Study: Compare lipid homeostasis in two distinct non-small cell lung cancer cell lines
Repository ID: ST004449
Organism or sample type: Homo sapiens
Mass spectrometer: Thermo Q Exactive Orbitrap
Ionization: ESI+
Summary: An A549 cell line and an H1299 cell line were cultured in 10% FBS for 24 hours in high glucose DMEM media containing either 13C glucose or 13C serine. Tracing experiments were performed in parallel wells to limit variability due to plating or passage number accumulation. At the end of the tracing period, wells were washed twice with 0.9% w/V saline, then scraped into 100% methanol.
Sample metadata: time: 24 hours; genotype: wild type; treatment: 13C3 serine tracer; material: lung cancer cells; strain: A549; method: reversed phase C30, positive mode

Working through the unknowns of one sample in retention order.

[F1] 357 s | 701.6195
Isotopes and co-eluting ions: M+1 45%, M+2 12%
High (> 33 %)	384.325 [C26H42NO+], 401.350
Mid (8–33 %)	105.070 [C8H9+], 131.086 [C10H11+], 145.101 [C11H13+], 355.297, 665.591
Low (≤ 8 %)	58.916, 67.083, 117.070 [C9H9+], 215.154 [C14H19N2+], 283.767, 325.074, 504.221, 624.874
ID: Tentatively CCCCCCC(O)CCCCCCCCCCC(=O)NCc1cccc(CNC(=O)CCCCCCCCCCC(O)CCCCCC)c1 or a related isomer (C44H80N2O4, [M+H]+).
Chance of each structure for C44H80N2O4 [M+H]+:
  CCCCCCC(O)CCCCCCCCCCC(=O)NCc1cccc(CNC(=O)CCCCCCCCCCC(O)CCCCCC)c1, p=52%
  something else, p=48%

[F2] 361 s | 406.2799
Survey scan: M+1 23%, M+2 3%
High (> 33 %)	129.018 [C5H5O4+], 185.081 [C9H13O4+], 352.163
Mid (8–33 %)	59.975, 259.154 [C13H23O5+]
ID: Ion formula probably C20H40NO7+. This spectrum alone may not be enough to confirm it.
Chance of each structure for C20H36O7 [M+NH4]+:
  CCCCCCOC(=O)C(O)(CC(=O)OCCCC)CC(=O)OCCCC, p=9%
  CCCCCCOC(=O)CC(O)(CC(=O)OCCCC)C(=O)OCCCC (in silico), p=5%
  something else, p=86%

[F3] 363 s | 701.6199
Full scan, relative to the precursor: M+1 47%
High (> 33 %)	384.325 [C26H42NO+], 401.355
Mid (8–33 %)	105.070 [C8H9+], 117.070 [C9H9+], 131.085 [C10H11+], 355.300 [C25H39O+], 367.300 [C26H39O+]
Low (≤ 8 %)	112.903, 121.101 [C9H13+], 209.202, 278.731, 401.399 [C25H53O3+], 433.436
ID: Tentatively CCCCCCC(O)CCCCCCCCCCC(=O)NCc1cccc(CNC(=O)CCCCCCCCCCC(O)CCCCCC)c1 or a related isomer (C44H80N2O4, [M+H]+).
Chance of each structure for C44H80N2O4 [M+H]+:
  CCCCCCC(O)CCCCCCCCCCC(=O)NCc1cccc(CNC(=O)CCCCCCCCCCC(O)CCCCCC)c1, p=51%
  something else, p=49%

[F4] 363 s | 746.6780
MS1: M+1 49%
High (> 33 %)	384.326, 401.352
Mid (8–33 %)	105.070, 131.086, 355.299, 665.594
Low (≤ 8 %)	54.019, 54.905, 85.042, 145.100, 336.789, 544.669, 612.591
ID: Small ions: 131.086 C10H11+, 105.070 C8H9+.

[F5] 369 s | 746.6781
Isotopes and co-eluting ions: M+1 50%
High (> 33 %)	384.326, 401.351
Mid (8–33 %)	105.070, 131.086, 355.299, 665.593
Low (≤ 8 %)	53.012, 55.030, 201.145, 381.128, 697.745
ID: Small ions: 131.086 C10H11+, 105.070 C8H9+.

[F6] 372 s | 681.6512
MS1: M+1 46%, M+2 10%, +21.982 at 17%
High (> 33 %)	100.112 [C6H14N+], 381.384 [C24H49N2O+]
Mid (8–33 %)	117.138 [C6H17N2+], 364.356 [C24H46NO+], 645.628 [C42H81N2O2+ (2 H2O lost)]
Low (≤ 8 %)	135.880, 294.177, 358.355, 563.300
ID: Tentatively CCCCCCC(O)CCCCCCCCCCC(=O)NCCCCCCNC(=O)CCCCCCCCCCC(O)CCCCCC or a related isomer (C42H84N2O4, [M+H]+).
Chance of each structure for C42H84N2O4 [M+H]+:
  CCCCCCC(O)CCCCCCCCCCC(=O)NCCCCCCNC(=O)CCCCCCCCCCC(O)CCCCCC, p=50%
  something else, p=50%

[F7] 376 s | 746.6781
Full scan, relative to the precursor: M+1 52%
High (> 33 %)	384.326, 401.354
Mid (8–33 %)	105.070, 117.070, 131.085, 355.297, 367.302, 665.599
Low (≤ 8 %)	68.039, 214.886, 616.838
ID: Small ions: 131.085 C10H11+, 117.070 C9H9+, 105.070 C8H9+.

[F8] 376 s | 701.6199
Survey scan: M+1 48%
High (> 33 %)	384.325 [C26H42NO+]
Mid (8–33 %)	105.070 [C8H9+], 131.085 [C10H11+], 355.298 [C25H39O+], 401.352 [C26H45N2O+], 665.586
Low (≤ 8 %)	50.072, 57.019, 65.052, 66.080, 108.881, 117.070 [C9H9+], 225.957, 347.300, 367.300 [C26H39O+], 452.834, 496.266
ID: Tentatively CCCCCCC(O)CCCCCCCCCCC(=O)NCc1cccc(CNC(=O)CCCCCCCCCCC(O)CCCCCC)c1 or a related isomer (C44H80N2O4, [M+H]+).
Chance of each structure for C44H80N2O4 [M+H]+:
  CCCCCCC(O)CCCCCCCCCCC(=O)NCc1cccc(CNC(=O)CCCCCCCCCCC(O)CCCCCC)c1, p=51%
  something else, p=49%

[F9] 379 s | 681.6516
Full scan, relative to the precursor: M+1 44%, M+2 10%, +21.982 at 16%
High (> 33 %)	100.112 [C6H14N+], 381.383 [C24H49N2O+], 645.630 [C42H81N2O2+ (2 H2O lost)]
Mid (8–33 %)	364.358 [C24H46NO+], 492.366
Low (≤ 8 %)	120.874, 267.746, 356.160, 392.382
ID: Tentatively CCCCCCC(O)CCCCCCCCCCC(=O)NCCCCCCNC(=O)CCCCCCCCCCC(O)CCCCCC or a related isomer (C42H84N2O4, [M+H]+).
Chance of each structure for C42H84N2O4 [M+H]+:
  CCCCCCC(O)CCCCCCCCCCC(=O)NCCCCCCNC(=O)CCCCCCCCCCC(O)CCCCCC, p=50%
  something else, p=50%

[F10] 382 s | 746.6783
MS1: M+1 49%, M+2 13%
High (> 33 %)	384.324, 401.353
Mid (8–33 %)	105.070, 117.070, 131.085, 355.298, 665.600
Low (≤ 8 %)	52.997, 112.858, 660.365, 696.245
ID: Formula candidates: C44H93NO5P+ 0.61. If C44H93NO5P+: fragment formulas: 665.600 C42H82O3P+, 355.298 C25H39O+, 131.085 C10H11+, 117.070 C9H9+, 105.070 C8H9+.

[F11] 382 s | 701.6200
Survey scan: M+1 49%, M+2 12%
High (> 33 %)	384.326 [C26H42NO+], 401.352 [C26H45N2O+]
Mid (8–33 %)	105.070 [C8H9+], 117.069 [C9H9+], 131.085 [C10H11+], 355.299 [C25H39O+]
Low (≤ 8 %)	122.097 [C8H12N+], 130.107, 171.847, 428.149, 549.309, 605.124
ID: Tentatively CCCCCCC(O)CCCCCCCCCCC(=O)NCc1cccc(CNC(=O)CCCCCCCCCCC(O)CCCCCC)c1 or a related isomer (C44H80N2O4, [M+H]+). Class: Fatty Acyls.
Chance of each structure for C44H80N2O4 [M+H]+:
  CCCCCCC(O)CCCCCCCCCCC(=O)NCc1cccc(CNC(=O)CCCCCCCCCCC(O)CCCCCC)c1, p=52%
  something else, p=48%

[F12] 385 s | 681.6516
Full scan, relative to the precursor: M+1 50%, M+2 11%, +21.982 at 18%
High (> 33 %)	100.112 [C6H14N+], 381.383 [C24H49N2O+], 645.629 [C42H81N2O2+ (2 H2O lost)]
Mid (8–33 %)	364.356 [C24H46NO+]
Low (≤ 8 %)	255.047, 326.370, 356.182
ID: Tentatively CCCCCCC(O)CCCCCCCCCCC(=O)NCCCCCCNC(=O)CCCCCCCCCCC(O)CCCCCC or a related isomer (C42H84N2O4, [M+H]+).
Chance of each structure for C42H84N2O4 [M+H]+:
  CCCCCCC(O)CCCCCCCCCCC(=O)NCCCCCCNC(=O)CCCCCCCCCCC(O)CCCCCC, p=51%
  something else, p=49%

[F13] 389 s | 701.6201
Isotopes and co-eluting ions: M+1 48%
High (> 33 %)	384.326 [C26H42NO+], 401.351 [C26H45N2O+]
Mid (8–33 %)	105.070 [C8H9+], 117.070 [C9H9+], 131.085 [C10H11+], 355.300 [C25H39O+]
Low (≤ 8 %)	82.879, 95.086 [C7H11+], 123.872, 223.255, 242.184, 303.757, 367.299 [C26H39O+]
ID: Tentatively CCCCCCC(O)CCCCCCCCCCC(=O)NCc1cccc(CNC(=O)CCCCCCCCCCC(O)CCCCCC)c1 or a related isomer (C44H80N2O4, [M+H]+).
Chance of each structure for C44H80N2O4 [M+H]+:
  CCCCCCC(O)CCCCCCCCCCC(=O)NCc1cccc(CNC(=O)CCCCCCCCCCC(O)CCCCCC)c1, p=52%
  something else, p=48%

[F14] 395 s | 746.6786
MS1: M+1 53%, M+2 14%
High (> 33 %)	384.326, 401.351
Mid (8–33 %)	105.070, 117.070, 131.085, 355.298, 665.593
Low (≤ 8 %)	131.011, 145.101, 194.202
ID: Small ions: 145.101 C11H13+, 131.085 C10H11+, 117.070 C9H9+, 105.070 C8H9+.

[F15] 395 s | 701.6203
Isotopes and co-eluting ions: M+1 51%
High (> 33 %)	384.326 [C26H42NO+], 401.352 [C26H45N2O+]
Mid (8–33 %)	105.070 [C8H9+], 131.085 [C10H11+], 145.101 [C11H13+], 355.296 [C20H39N2O3+], 484.558
Low (≤ 8 %)	117.070 [C9H9+]
ID: Tentatively CCCCCCC(O)CCCCCCCCCCC(=O)NCc1cccc(CNC(=O)CCCCCCCCCCC(O)CCCCCC)c1 or a related isomer (C44H80N2O4, [M+H]+).
Chance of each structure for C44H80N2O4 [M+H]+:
  CCCCCCC(O)CCCCCCCCCCC(=O)NCc1cccc(CNC(=O)CCCCCCCCCCC(O)CCCCCC)c1, p=53%
  something else, p=47%

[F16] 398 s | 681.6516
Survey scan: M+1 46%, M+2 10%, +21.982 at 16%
High (> 33 %)	100.112 [C6H14N+], 381.383 [C24H49N2O+], 645.628 [C42H81N2O2+ (2 H2O lost)]
Mid (8–33 %)	364.356 [C24H46NO+]
Low (≤ 8 %)	117.139 [C6H17N2+], 329.733, 353.225, 356.049, 393.311
ID: Tentatively CCCCCCC(O)CCCCCCCCCCC(=O)NCCCCCCNC(=O)CCCCCCCCCCC(O)CCCCCC or a related isomer (C42H84N2O4, [M+H]+).
Chance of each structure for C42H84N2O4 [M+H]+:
  CCCCCCC(O)CCCCCCCCCCC(=O)NCCCCCCNC(=O)CCCCCCCCCCC(O)CCCCCC, p=51%
  something else, p=49%

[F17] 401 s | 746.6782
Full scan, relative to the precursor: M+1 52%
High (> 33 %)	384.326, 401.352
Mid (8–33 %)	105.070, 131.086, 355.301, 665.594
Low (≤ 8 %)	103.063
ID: Formula candidates: C44H93NO5P+ 0.38. Small ions: 131.086 C10H11+, 105.070 C8H9+.

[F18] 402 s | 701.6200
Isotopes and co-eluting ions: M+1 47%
High (> 33 %)	384.326 [C26H42NO+], 401.352 [C26H45N2O+]
Mid (8–33 %)	105.070 [C8H9+], 117.070 [C9H9+], 131.086 [C10H11+], 323.720, 355.297, 665.600 [C44H77N2O2+ (2 H2O lost)]
Low (≤ 8 %)	63.936, 145.101 [C11H13+], 225.866, 301.211 [C15H29N2O4+], 365.338, 388.104
ID: Tentatively CCCCCCC(O)CCCCCCCCCCC(=O)NCc1cccc(CNC(=O)CCCCCCCCCCC(O)CCCCCC)c1 or a related isomer (C44H80N2O4, [M+H]+).
Chance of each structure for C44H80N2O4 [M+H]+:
  CCCCCCC(O)CCCCCCCCCCC(=O)NCc1cccc(CNC(=O)CCCCCCCCCCC(O)CCCCCC)c1, p=52%
  something else, p=48%

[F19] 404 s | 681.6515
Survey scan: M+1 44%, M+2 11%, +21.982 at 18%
High (> 33 %)	100.112 [C6H14N+], 381.383 [C24H49N2O+], 645.629 [C42H81N2O2+ (2 H2O lost)]
Mid (8–33 %)	364.357 [C24H46NO+]
Low (≤ 8 %)	68.079, 117.138 [C6H17N2+], 428.275, 491.259, 505.675
ID: Tentatively CCCCCCC(O)CCCCCCCCCCC(=O)NCCCCCCNC(=O)CCCCCCCCCCC(O)CCCCCC or a related isomer (C42H84N2O4, [M+H]+).
Chance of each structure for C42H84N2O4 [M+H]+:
  CCCCCCC(O)CCCCCCCCCCC(=O)NCCCCCCNC(=O)CCCCCCCCCCC(O)CCCCCC, p=51%
  something else, p=49%

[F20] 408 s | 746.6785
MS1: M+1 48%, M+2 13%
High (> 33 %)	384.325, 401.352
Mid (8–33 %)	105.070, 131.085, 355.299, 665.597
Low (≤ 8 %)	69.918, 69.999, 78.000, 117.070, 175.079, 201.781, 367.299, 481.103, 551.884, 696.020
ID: Small ions: 131.085 C10H11+, 117.070 C9H9+, 105.070 C8H9+.

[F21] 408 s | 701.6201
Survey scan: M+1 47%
High (> 33 %)	384.326 [C26H42NO+], 401.352 [C26H45N2O+]
Mid (8–33 %)	105.070 [C8H9+], 117.070 [C9H9+], 131.086 [C10H11+], 355.297
Low (≤ 8 %)	145.101 [C11H13+], 378.266
ID: Tentatively CCCCCCC(O)CCCCCCCCCCC(=O)NCc1cccc(CNC(=O)CCCCCCCCCCC(O)CCCCCC)c1 or a related isomer (C44H80N2O4, [M+H]+). Class: Fatty Acyls.
Chance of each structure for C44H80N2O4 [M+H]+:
  CCCCCCC(O)CCCCCCCCCCC(=O)NCc1cccc(CNC(=O)CCCCCCCCCCC(O)CCCCCC)c1, p=53%
  something else, p=47%

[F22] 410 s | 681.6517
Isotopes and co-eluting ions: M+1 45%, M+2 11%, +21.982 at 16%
High (> 33 %)	100.112 [C6H14N+], 381.383 [C24H49N2O+], 645.631 [C42H81N2O2+ (2 H2O lost)]
Mid (8–33 %)	364.355
Low (≤ 8 %)	60.068, 63.988, 119.938, 317.384
ID: Tentatively CCCCCCC(O)CCCCCCCCCCC(=O)NCCCCCCNC(=O)CCCCCCCCCCC(O)CCCCCC or a related isomer (C42H84N2O4, [M+H]+).
Chance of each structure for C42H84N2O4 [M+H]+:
  CCCCCCC(O)CCCCCCCCCCC(=O)NCCCCCCNC(=O)CCCCCCCCCCC(O)CCCCCC, p=51%
  something else, p=49%
